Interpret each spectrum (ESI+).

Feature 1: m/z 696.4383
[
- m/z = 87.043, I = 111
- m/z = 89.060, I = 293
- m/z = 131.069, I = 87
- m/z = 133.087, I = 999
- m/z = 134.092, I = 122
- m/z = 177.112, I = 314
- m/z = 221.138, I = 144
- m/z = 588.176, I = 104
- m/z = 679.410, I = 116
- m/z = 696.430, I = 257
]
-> Mass differences fit NH3 to 679.410. Likely HO-PEG15-OH, OCCOCCOCCOCCOCCOCCOCCOCCOCCOCCOCCOCCOCCOCCOCCO (C30H62O16, [M+NH4]+). (p = 0.89). RT = 213 s.
Ranked candidates for C30H62O16 [M+NH4]+: HO-PEG15-OH, OCCOCCOCCOCCOCCOCCOCCOCCOCCOCCOCCOCCOCCOCCOCCO 0.89; something else 0.11

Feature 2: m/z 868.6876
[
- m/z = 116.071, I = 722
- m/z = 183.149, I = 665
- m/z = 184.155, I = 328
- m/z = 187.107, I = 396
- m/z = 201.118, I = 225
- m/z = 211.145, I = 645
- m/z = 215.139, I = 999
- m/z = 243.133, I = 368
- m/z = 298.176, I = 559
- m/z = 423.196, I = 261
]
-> By mass alone: 116.071 C5H10NO2+. RT = 212 s

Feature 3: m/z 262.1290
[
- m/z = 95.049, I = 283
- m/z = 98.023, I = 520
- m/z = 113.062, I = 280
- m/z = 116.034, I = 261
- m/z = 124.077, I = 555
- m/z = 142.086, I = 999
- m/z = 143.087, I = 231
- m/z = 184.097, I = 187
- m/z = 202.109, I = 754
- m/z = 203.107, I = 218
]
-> Mass differences fit C2H4O2 to 202.109. C11H20NO6+; most likely C11H19NO6 as [M+H]+. No structure assigned. (p = 0.80). RT = 152 s.
Ranked candidates for C11H19NO6 [M+H]+: CC(=O)OC(=O)CCNC(=O)C(O)C(C)(C)CO 0.15; CC(C)(CO)C(O)C(=O)NCCC(=O)OCC=O 0.07; something else 0.78

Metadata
Sample origin: Homo sapiens
MS platform: maXis
Sample metadata: method: RPLC positive mode, maXis impact HD; material: breast milk
Title: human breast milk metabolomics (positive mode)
Tags: breast milk, prenatal, drugs
